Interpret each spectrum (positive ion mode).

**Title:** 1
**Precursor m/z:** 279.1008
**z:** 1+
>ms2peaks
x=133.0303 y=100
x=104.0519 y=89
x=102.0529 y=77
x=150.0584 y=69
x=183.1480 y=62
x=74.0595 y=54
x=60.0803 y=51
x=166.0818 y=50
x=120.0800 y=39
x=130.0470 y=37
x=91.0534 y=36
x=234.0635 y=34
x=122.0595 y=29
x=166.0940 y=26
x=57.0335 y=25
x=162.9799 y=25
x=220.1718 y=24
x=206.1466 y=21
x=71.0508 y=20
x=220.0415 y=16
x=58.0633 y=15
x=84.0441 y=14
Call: Ion formula C10H19N2O5S+; adduct and structure open. Class: Carboxylic acids and derivatives. Retention 2250 s.
Peak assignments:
57.0335: C3H5O+
60.0803: C3H10N+
74.0595: C3H8NO+
84.0441: C4H6NO+
91.0534: C7H7+
104.0519: C4H10NS+
120.0800: C8H10N+
122.0595: C7H8NO+
150.0584: C5H12NO2S+
162.9799: C3H3N2O4S+
183.1480: C10H19N2O+

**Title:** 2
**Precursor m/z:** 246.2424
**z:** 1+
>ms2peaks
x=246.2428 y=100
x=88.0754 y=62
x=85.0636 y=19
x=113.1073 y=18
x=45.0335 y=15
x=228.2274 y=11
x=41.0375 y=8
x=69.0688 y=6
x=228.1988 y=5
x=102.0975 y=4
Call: Ion formula C14H32NO2+; adduct and structure open. Retention 2261 s.
Peak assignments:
41.0375: C3H5+
45.0335: C2H5O+
69.0688: C5H9+
88.0754: C4H10NO+
246.2428: C14H32NO2+ (precursor)
Candidates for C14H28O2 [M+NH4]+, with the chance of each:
Myristic acid, CCCCCCCCCCCCCC(=O)O, p=0.30
Methyl tridecanoate, CCCCCCCCCCCCC(=O)OC, p=0.05
other, p=0.65

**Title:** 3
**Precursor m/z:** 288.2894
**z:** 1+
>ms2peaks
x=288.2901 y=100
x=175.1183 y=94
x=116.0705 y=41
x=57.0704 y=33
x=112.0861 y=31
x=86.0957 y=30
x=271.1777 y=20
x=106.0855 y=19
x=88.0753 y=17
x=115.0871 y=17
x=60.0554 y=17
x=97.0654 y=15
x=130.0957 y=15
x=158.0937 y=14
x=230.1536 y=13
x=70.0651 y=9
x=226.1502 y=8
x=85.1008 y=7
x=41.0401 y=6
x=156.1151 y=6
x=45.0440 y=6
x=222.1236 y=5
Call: Best ion formula, uncertain: C17H38NO2+. Retention 2304 s.

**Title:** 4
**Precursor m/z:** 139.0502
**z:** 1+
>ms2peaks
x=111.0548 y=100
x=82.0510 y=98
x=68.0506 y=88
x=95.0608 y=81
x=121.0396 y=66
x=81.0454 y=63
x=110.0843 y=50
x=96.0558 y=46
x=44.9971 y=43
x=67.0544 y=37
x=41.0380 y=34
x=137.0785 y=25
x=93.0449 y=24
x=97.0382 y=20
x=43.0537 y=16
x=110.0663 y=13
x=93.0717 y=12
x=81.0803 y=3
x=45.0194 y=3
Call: C6H7N2O2+; most likely C6H6N2O2 as [M+H]+. No structure assigned. Retention 2300 s.
Peak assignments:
41.0380: C3H5+
43.0537: C3H7+
44.9971: CHO2+
67.0544: C5H7+
81.0454: C4H5N2+
93.0449: C5H5N2+
95.0608: C5H7N2+
111.0548: C5H7N2O+
121.0396: C6H5N2O+
Candidates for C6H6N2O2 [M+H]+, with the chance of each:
5-methylpyrazine-2-carboxylic acid, Cc1cnc(C(=O)O)cn1, p=0.11
5-aminonicotinic acid, Nc1cncc(C(=O)O)c1, p=0.08
other, p=0.81

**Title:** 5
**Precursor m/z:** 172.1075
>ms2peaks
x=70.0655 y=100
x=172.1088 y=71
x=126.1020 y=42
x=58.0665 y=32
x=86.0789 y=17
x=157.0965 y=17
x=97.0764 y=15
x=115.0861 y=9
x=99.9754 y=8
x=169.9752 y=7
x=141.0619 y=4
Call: C7H14N3O2+; most likely C7H13N3O2 as [M+H]+. No structure assigned. Retention 2289 s.
Peak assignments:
70.0655: C4H8N+
97.0764: C5H9N2+
115.0861: C5H11N2O+
126.1020: C6H12N3+
172.1088: C7H14N3O2+ (precursor)
Candidates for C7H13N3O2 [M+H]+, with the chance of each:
8-amino-[1,4]diazonane-2,5-dione, NC1CCCNC(=O)CNC1=O, p=0.19
other, p=0.81

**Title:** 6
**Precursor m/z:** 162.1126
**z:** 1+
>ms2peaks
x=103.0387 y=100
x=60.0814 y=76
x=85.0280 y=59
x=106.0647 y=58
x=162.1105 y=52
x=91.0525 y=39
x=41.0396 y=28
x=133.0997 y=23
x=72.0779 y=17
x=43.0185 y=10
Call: Neutral losses: C3H9N to 103.0387. Fragments with one fitting formula: 103.0387 C4H7O3+, 60.0814 C3H10N+. Ranked ion formulas (unconfirmed): C7H16NO3+ 0.48. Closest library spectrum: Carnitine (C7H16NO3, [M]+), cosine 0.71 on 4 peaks; too weak to name it. Retention 2286 s.

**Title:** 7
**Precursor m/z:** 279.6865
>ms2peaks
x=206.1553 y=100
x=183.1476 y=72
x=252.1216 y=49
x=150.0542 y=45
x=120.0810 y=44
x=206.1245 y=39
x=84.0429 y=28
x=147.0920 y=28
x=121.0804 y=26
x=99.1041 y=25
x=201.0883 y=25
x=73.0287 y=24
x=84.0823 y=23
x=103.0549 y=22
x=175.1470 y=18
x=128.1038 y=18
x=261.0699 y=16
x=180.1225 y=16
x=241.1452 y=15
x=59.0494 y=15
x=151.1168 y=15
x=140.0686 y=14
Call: Fragments with one fitting formula: 73.0287 C3H5O2+, 59.0494 C3H7O+. Retention 2227 s.

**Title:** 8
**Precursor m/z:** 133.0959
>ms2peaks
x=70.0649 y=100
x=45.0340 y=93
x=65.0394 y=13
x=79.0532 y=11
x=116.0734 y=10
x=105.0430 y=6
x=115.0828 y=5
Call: Fragments with one fitting formula: 70.0649 C4H8N+, 45.0340 C2H5O+. Retention 2221 s.

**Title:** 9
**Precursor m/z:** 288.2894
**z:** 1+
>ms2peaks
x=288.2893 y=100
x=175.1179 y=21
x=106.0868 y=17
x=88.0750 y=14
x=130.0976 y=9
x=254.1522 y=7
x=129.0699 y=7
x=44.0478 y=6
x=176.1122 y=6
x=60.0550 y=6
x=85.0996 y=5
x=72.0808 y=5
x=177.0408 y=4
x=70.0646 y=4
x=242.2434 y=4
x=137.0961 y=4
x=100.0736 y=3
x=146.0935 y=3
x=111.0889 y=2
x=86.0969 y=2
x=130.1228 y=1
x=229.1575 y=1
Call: Best ion formula, uncertain: C17H38NO2+. Retention 2271 s.

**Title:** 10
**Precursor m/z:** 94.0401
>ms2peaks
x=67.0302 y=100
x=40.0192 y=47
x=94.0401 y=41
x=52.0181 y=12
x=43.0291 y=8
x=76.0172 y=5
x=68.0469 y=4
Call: Best ion formula, uncertain: C4H4N3+. The call may need more than this one scan. Retention 2310 s.

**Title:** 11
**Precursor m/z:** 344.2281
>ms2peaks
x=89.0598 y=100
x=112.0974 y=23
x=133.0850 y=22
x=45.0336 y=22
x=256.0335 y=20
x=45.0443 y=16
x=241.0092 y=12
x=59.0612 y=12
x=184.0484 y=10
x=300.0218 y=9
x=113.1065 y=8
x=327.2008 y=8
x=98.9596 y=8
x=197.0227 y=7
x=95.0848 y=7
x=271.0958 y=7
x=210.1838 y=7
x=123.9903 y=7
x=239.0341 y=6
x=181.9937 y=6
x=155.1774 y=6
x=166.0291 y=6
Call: Tentatively heptaethylene glycol, OCCOCCOCCOCCOCCOCCOCCO (C14H30O8, [M+NH4]+). Retention 2260 s.
Peak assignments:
45.0336: C2H5O+
89.0598: C4H9O2+
95.0848: C7H11+
133.0850: C6H13O3+
327.2008: C14H31O8+
Candidates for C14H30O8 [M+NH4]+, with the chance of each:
heptaethylene glycol, OCCOCCOCCOCCOCCOCCOCCO, p=0.58
other, p=0.42

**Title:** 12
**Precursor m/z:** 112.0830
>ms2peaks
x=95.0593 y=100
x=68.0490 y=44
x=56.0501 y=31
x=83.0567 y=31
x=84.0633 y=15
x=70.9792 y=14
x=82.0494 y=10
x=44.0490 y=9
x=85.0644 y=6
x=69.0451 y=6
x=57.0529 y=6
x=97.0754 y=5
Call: Fragments with one fitting formula: 44.0490 C2H6N+. Retention 2314 s.

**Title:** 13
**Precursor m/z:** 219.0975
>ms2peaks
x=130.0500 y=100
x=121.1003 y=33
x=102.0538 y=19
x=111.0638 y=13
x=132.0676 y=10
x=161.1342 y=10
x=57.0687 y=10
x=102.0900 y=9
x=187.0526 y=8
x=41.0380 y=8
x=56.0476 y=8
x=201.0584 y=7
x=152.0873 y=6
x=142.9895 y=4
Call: C8H15N2O5+; most likely C8H14N2O5 as [M+H]+. No structure assigned. This scan alone may not settle the call. Retention 2259 s.
Peak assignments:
41.0380: C3H5+
102.0538: C4H8NO2+
130.0500: C5H8NO3+
Candidates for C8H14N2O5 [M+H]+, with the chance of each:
Alanine glutamate, CC(N)C(=O)NC(CCC(=O)O)C(=O)O, p=0.18
CC(NC(=O)CCC(N)C(=O)O)C(=O)O, p=0.07
5-amino-2-[[(1R)-1-carboxyethyl]amino]-5-oxopentanoic acid, CC(NC(CCC(N)=O)C(=O)O)C(=O)O, p=0.03
gamma-glutamyl-beta-alanine, NC(CCC(=O)NCCC(=O)O)C(=O)O, p=0.03
other, p=0.69

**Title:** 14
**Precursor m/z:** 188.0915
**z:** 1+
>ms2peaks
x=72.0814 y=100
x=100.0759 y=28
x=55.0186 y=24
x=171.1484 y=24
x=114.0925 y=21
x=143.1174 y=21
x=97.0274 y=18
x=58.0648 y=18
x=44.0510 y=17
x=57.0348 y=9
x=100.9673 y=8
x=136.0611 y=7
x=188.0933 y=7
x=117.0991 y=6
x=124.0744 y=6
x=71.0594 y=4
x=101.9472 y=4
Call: C8H14NO4+; most likely C8H13NO4 as [M+H]+. No structure assigned. Retention 2221 s.
Peak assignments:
55.0186: C3H3O+
58.0648: C3H8N+
72.0814: C4H10N+
97.0274: C5H5O2+
100.0759: C5H10NO+
136.0611: C4H10NO4+
188.0933: C8H14NO4+ (precursor)
Candidates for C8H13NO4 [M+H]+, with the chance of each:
6-acetamido-2-oxohexanoic acid, CC(=O)NCCCCC(=O)C(=O)O, p=0.34
other, p=0.66

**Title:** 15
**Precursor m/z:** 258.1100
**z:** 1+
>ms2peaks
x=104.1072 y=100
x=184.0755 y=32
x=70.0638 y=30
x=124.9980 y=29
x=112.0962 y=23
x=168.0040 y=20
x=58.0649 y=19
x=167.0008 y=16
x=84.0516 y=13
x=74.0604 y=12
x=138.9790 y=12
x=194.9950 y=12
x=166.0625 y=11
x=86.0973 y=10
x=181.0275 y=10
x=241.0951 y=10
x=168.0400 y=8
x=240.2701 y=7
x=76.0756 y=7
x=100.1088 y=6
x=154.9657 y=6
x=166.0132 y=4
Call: Ion formula C8H21NO6P+; adduct and structure open. Retention 2301 s.

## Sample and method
Source: Homo sapiens
Mass spectrometer: 6545 Q-TOF LC/MS
Run details: dose: 10 uL injection
Data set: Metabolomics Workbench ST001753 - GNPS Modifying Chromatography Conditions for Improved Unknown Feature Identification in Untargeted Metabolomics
Keywords: GNPS
